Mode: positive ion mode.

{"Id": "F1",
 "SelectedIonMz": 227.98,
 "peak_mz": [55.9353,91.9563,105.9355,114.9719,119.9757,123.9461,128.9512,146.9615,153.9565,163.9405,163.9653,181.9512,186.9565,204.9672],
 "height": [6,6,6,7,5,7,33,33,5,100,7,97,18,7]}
Reads as inorganic or metal-containing ion. Estimated probability 0.80. It comes off at 3099 s.

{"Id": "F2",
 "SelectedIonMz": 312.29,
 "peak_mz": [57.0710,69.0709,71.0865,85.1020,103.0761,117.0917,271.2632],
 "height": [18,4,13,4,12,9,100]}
Fragments with one fitting formula: 71.0865 C5H11+, 57.0710 C4H9+. It comes off at 3105 s.

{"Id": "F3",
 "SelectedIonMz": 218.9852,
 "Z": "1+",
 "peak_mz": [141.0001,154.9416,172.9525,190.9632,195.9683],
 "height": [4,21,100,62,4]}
Reads as inorganic or metal-containing ion. Estimated probability 0.80. It comes off at 3100 s.

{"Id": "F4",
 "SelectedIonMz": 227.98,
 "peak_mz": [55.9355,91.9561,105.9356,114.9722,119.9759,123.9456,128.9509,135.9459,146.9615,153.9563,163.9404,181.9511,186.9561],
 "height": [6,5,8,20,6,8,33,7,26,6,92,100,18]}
Reads as inorganic or metal-containing ion. Estimated probability 0.80. It comes off at 3106 s.

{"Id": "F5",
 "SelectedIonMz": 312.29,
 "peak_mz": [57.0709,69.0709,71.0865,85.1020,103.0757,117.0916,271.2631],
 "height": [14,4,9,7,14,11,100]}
Fragments with one fitting formula: 85.1020 C6H13+, 71.0865 C5H11+, 57.0709 C4H9+. It comes off at 3104 s.

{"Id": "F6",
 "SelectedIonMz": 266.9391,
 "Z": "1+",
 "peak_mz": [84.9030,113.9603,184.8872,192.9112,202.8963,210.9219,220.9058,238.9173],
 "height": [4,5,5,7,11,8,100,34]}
Reads as inorganic or metal-containing ion. Estimated probability 0.80. It comes off at 3116 s.

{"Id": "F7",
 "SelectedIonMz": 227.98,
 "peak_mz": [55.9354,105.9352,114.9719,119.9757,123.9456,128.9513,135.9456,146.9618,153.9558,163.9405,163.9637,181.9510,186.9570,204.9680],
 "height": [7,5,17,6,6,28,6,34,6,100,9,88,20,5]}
Reads as inorganic or metal-containing ion. Estimated probability 0.80. It comes off at 3105 s.

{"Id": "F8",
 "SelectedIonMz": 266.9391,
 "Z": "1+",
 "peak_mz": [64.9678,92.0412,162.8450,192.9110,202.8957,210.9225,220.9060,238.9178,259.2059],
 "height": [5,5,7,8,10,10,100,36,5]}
Reads as inorganic or metal-containing ion. Estimated probability 0.80. It comes off at 3107 s.

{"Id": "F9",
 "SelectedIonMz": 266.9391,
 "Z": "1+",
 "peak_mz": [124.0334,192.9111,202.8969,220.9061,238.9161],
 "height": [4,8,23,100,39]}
Reads as inorganic or metal-containing ion. Estimated probability 0.80. It comes off at 3114 s.

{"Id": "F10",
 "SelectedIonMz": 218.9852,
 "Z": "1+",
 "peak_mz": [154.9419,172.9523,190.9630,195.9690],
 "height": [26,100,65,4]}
Reads as inorganic or metal-containing ion. Estimated probability 0.80. It comes off at 3103 s.

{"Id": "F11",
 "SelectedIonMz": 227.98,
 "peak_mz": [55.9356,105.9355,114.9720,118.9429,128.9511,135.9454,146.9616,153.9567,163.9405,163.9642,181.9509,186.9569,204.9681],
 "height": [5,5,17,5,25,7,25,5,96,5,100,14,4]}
Reads as inorganic or metal-containing ion. Estimated probability 0.80. It comes off at 3102 s.

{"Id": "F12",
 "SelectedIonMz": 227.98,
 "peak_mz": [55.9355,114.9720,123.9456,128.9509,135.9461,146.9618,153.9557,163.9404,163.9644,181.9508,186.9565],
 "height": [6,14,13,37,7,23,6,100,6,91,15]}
Reads as inorganic or metal-containing ion. Estimated probability 0.80. It comes off at 3113 s.

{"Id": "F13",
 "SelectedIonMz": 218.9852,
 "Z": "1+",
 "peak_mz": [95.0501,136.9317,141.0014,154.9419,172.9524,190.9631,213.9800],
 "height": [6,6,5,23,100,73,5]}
Reads as inorganic or metal-containing ion. Estimated probability 0.80. It comes off at 3105 s.

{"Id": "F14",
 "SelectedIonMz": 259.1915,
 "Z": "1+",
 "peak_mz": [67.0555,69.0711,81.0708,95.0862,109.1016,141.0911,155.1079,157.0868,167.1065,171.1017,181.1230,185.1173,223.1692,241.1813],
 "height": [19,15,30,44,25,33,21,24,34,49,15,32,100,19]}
Fragments with one fitting formula: 109.1016 C8H13+, 95.0862 C7H11+, 81.0708 C6H9+, 69.0711 C5H9+, 67.0555 C5H7+. It comes off at 3112 s.

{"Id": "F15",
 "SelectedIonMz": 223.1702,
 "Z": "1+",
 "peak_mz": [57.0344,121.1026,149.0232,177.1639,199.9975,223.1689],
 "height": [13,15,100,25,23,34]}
Fragments with one fitting formula: 121.1026 C9H13+, 57.0344 C3H5O+. It comes off at 3111 s.

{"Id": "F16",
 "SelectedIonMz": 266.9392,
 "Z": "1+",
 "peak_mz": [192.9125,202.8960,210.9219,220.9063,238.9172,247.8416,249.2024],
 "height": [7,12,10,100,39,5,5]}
Reads as inorganic or metal-containing ion. Estimated probability 0.80. It comes off at 3103 s.

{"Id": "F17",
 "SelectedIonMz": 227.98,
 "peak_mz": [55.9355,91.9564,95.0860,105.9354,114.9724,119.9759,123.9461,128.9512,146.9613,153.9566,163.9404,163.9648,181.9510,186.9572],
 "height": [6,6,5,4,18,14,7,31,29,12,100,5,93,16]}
Reads as inorganic or metal-containing ion. Estimated probability 0.80. It comes off at 3111 s.

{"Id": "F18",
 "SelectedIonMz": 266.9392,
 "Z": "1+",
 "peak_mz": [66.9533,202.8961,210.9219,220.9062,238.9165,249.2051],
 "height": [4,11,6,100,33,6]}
Reads as inorganic or metal-containing ion. Estimated probability 0.80. It comes off at 3099 s.

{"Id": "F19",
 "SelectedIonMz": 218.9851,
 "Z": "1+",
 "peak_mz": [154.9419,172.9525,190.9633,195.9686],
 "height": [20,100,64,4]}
Reads as inorganic or metal-containing ion. Estimated probability 0.80. It comes off at 3102 s.

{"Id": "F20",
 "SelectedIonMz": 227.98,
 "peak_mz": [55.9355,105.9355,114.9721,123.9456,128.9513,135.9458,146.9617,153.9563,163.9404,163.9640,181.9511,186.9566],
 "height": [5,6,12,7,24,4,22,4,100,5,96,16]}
Reads as inorganic or metal-containing ion. Estimated probability 0.80. It comes off at 3109 s.

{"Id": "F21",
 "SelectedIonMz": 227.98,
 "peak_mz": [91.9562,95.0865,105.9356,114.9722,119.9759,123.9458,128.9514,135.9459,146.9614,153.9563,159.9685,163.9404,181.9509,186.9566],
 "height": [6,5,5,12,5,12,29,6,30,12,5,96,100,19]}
Reads as inorganic or metal-containing ion. Estimated probability 0.80. It comes off at 3114 s.

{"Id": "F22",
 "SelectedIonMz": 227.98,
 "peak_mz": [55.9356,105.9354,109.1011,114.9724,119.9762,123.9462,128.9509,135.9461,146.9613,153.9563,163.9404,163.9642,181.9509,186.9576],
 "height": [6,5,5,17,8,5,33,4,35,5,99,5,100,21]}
Reads as inorganic or metal-containing ion. Estimated probability 0.80. It comes off at 3108 s.

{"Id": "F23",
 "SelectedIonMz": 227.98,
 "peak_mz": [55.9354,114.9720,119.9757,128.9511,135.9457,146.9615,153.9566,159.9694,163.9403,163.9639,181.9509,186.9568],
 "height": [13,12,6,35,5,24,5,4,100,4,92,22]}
Reads as inorganic or metal-containing ion. Estimated probability 0.80. It comes off at 3100 s.

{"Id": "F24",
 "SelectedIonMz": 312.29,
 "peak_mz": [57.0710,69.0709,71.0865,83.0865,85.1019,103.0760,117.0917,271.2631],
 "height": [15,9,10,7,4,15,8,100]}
Fragments with one fitting formula: 83.0865 C6H11+, 71.0865 C5H11+, 69.0709 C5H9+, 57.0710 C4H9+. It comes off at 3107 s.

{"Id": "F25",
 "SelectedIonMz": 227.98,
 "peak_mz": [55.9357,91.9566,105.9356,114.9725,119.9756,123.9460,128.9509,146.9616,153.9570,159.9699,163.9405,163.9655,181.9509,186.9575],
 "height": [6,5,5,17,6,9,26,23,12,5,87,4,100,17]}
Reads as inorganic or metal-containing ion. Estimated probability 0.80. It comes off at 3103 s.

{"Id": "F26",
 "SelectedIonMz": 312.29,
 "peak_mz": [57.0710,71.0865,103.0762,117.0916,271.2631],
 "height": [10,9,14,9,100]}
Fragments with one fitting formula: 71.0865 C5H11+, 57.0710 C4H9+. It comes off at 3102 s.

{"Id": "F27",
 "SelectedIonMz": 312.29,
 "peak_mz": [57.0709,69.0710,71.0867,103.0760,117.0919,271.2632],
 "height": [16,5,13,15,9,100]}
Fragments with one fitting formula: 71.0867 C5H11+, 57.0709 C4H9+. It comes off at 3099 s.

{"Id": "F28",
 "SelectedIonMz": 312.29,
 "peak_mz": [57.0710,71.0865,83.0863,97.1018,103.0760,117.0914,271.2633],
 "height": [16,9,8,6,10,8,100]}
Fragments with one fitting formula: 97.1018 C7H13+, 83.0863 C6H11+, 71.0865 C5H11+, 57.0710 C4H9+. It comes off at 3108 s.

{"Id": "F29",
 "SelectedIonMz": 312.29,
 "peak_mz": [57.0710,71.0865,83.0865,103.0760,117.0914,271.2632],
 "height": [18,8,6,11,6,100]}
Fragments with one fitting formula: 83.0865 C6H11+, 71.0865 C5H11+, 57.0710 C4H9+. It comes off at 3100 s.

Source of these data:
Sample origin: Streptomyces coelicolor
Acquired on: Diones UltiMate 3000
Preparation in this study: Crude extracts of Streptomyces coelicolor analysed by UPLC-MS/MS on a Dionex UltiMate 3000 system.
Study design: UPLC-MS/MS of crude extracts from Streptomyces coelicolor strains, apparently including mutants named actAB, soxR and 511, 145.
Study: Streptomyces data August 2019
Keywords: Streptomyces
Repository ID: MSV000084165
